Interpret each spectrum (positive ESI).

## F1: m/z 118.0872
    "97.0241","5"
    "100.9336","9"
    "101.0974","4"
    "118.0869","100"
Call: Best ion formula, uncertain: C5H12NO2+. tR 75 s.

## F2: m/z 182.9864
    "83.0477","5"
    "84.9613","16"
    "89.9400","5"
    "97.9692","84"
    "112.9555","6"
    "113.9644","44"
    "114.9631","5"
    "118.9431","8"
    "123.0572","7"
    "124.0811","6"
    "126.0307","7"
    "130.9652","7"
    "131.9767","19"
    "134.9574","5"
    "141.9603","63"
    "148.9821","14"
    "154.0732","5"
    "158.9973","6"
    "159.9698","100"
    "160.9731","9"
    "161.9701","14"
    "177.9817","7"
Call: Likely inorganic or metal-containing ion. (p = 0.80). tR 77 s.

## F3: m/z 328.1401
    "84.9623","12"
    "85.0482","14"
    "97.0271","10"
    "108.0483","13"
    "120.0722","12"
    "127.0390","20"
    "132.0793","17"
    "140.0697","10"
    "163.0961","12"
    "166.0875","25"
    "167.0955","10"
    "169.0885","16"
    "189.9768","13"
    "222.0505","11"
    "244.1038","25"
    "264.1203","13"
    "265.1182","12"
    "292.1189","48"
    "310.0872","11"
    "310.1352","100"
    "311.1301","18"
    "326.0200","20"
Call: Composition C15H22NO7+; not identified further. A better scan would help confirm this. Some main peaks are unassigned, so the spectrum may be mixed. tR 81 s.

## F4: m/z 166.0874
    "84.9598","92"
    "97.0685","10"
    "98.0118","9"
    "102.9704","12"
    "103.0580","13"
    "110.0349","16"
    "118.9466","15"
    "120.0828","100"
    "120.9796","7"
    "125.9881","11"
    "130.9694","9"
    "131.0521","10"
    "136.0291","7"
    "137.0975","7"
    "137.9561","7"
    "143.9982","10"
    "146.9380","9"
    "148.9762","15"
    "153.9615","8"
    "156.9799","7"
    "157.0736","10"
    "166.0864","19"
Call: Composition C9H12NO2+; not identified further. Some main peaks are unassigned, so the spectrum may be mixed. tR 81 s.

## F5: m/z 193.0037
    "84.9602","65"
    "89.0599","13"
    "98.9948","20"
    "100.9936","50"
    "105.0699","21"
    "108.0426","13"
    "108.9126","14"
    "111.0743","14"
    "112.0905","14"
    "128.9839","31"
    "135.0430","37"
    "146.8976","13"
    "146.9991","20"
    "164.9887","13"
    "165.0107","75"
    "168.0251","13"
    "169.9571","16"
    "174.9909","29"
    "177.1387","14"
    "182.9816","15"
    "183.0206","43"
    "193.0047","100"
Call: Precursor loses CH2O2 to 146.9991. tR 83 s.

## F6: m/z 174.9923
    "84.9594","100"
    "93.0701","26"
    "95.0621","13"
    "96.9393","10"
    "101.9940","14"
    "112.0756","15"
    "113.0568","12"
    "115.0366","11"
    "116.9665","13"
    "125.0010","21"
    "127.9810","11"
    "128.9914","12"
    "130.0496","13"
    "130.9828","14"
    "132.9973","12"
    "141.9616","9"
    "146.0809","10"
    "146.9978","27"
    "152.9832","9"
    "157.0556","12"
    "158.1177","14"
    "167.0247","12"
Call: Precursor loses CO to 146.9978. tR 86 s.

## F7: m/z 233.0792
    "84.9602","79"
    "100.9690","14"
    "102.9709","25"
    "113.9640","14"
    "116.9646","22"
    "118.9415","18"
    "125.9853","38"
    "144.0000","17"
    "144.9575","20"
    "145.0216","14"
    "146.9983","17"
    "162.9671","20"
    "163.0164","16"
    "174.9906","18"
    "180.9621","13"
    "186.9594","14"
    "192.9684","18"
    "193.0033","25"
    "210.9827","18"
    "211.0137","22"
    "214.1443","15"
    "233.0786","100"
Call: Best ion formula, uncertain: C11H14NaO4+. This ion alone may not settle the call. Some main peaks are unassigned, so the spectrum may be mixed. tR 88 s.

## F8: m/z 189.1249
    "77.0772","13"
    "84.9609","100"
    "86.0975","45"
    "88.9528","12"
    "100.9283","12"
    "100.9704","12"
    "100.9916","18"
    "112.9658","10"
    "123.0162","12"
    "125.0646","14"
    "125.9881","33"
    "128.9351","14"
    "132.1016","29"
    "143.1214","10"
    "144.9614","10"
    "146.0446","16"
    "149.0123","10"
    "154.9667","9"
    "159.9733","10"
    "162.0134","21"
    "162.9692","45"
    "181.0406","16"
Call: Best ion formula, uncertain: C8H17N2O3+. Some main peaks are unassigned, so the spectrum may be mixed. tR 90 s.

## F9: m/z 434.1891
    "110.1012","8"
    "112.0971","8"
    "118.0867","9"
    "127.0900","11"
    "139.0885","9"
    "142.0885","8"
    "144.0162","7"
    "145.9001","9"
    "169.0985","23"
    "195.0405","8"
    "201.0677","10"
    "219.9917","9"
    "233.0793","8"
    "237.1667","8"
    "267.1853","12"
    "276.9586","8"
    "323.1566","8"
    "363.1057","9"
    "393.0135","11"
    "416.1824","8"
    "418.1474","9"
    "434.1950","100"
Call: By mass alone: 118.0867 C5H12NO2+. tR 91 s.

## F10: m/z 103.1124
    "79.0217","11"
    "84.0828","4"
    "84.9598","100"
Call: C6H15O+; most likely C6H14O as [M+H]+. No structure assigned. Some main peaks are unassigned, so the spectrum may be mixed. tR 96 s.

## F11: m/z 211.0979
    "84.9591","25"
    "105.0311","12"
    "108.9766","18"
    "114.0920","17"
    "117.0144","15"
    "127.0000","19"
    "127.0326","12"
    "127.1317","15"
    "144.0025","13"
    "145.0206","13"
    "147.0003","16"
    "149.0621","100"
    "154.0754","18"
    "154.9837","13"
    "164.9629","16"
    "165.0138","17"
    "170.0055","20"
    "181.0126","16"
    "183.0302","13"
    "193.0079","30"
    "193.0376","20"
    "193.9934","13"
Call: Best ion formula, uncertain: C11H15O4+. Some main peaks are unassigned, so the spectrum may be mixed. tR 96 s.

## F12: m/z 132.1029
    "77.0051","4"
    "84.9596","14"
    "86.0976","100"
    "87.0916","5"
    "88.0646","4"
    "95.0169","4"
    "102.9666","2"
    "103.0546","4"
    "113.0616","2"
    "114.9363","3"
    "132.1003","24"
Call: Tentatively Leucine, CC(C)CC(N)C(=O)O or a related isomer (C6H13NO2, [M+H]+). Likely class: Carboxylic acids and derivatives. (p = 0.61). tR 97 s.
Chance of each structure for C6H13NO2 [M+H]+: Leucine, CC(C)CC(N)C(=O)O: 0.61; Isoleucine, CCC(C)C(N)C(=O)O: 0.06; something else: 0.33
Assigned peaks: 86.0976 C5H12N+

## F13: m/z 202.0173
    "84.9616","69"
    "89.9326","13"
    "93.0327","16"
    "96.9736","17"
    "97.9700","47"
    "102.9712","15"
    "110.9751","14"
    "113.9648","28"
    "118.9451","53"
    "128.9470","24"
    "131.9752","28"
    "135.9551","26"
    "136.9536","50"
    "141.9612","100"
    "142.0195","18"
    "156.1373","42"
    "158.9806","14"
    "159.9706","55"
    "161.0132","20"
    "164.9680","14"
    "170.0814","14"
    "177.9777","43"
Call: Precursor loses C3H6 to 159.9706. tR 97 s.

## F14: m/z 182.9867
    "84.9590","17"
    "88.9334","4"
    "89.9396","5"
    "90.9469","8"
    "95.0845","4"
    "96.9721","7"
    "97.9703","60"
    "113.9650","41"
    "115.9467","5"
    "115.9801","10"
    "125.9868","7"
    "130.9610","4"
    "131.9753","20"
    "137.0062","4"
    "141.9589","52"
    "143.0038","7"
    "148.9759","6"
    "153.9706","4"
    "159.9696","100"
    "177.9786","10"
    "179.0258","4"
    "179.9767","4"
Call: Likely inorganic or metal-containing ion. (p = 0.80). tR 98 s.

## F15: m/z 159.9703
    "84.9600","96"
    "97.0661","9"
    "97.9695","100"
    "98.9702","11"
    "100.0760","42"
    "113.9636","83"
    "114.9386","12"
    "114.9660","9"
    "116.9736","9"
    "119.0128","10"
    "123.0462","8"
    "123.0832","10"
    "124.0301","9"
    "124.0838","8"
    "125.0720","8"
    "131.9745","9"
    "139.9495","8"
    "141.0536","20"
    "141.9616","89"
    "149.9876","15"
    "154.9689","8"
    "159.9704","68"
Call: Best ion formula, uncertain: C4H2NO4S+. tR 100 s.

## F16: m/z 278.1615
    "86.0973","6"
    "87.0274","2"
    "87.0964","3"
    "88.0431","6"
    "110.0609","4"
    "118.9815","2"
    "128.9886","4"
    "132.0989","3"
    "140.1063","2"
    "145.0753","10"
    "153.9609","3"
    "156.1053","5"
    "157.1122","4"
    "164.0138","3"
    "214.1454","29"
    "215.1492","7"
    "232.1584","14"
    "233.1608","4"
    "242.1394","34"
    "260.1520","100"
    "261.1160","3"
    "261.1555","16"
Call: Composition C12H24NO6+; not identified further. A better scan would help confirm this. (p = 0.93). tR 109 s.
Assigned peaks: 86.0973 C5H12N+; 214.1454 C11H20NO3+; 242.1394 C12H20NO4+; 260.1520 C12H22NO5+

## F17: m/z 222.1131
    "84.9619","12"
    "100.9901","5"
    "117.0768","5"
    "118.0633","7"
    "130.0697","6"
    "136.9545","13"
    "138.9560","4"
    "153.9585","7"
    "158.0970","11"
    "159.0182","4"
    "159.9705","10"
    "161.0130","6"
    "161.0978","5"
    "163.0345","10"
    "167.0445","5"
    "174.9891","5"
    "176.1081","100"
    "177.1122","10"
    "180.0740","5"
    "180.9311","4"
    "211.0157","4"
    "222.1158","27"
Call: C12H16NO3+; most likely C12H15NO3 as [M+H]+. No structure assigned. (p = 0.88). tR 113 s.
Assigned peaks: 158.0970 C11H12N+; 161.0978 C11H13O+; 176.1081 C11H14NO+; 222.1158 C12H16NO3+ precursor

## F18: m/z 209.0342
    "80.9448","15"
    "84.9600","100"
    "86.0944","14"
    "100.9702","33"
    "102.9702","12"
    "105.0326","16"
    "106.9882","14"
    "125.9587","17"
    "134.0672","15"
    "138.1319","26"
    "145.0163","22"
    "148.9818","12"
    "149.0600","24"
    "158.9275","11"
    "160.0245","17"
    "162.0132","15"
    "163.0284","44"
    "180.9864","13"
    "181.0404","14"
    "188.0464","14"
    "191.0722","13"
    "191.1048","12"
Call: Precursor loses CO to 181.0404, CH2O2 to 163.0284. tR 115 s.

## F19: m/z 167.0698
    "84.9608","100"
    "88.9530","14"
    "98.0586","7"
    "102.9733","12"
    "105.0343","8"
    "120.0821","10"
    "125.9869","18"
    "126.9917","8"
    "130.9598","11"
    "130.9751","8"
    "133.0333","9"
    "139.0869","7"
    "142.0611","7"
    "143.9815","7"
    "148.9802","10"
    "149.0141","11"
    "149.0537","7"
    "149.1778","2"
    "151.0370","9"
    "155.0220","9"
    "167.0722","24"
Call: Unknown. tR 119 s.

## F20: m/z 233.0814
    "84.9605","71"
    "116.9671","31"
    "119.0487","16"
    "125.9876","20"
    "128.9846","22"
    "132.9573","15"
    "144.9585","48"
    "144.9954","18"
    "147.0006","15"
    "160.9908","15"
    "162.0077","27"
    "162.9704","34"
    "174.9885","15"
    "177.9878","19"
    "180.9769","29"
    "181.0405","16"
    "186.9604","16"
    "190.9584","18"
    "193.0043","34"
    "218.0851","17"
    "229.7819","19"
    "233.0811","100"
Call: Best ion formula, uncertain: C11H14NaO4+. This ion alone may not settle the call. Some main peaks are unassigned, so the spectrum may be mixed. tR 121 s.

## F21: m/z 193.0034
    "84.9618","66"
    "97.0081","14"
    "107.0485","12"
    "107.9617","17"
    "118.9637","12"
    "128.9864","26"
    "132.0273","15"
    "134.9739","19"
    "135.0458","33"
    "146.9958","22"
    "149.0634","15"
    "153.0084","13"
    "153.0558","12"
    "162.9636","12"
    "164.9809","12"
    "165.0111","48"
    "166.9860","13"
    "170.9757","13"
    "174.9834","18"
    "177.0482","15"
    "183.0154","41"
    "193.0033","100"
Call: Probably not a sample metabolite as such: calcium adduct ion, CaC4H9O6+. A better scan would help confirm this. (p = 0.95). tR 125 s.

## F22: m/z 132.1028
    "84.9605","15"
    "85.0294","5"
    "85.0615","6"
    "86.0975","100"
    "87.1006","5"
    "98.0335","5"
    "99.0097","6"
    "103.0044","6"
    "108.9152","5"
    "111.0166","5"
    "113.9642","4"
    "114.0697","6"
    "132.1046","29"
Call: C6H14NO2+; most likely C6H13NO2 as [M+H]+. No structure assigned. Likely class: Carboxylic acids and derivatives. A better scan would help confirm this. (p = 0.92). tR 128 s.
Chance of each structure for C6H13NO2 [M+H]+: Leucine, CC(C)CC(N)C(=O)O: 0.44; Isoleucine, CCC(C)C(N)C(=O)O: 0.06; something else: 0.50
Assigned peaks: 86.0975 C5H12N+

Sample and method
Organism: Homo sapiens
Acquired on: maXis
Preparation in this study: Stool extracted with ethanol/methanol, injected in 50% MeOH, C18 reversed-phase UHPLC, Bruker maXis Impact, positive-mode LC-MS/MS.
This injection: clinical group: rotavirus vaccine responder; material: stool; recent antibiotic use: <1 month; extract: ethanol extraction
Dataset: CMI - UVA Fecal Metabolomics 10.11.2018
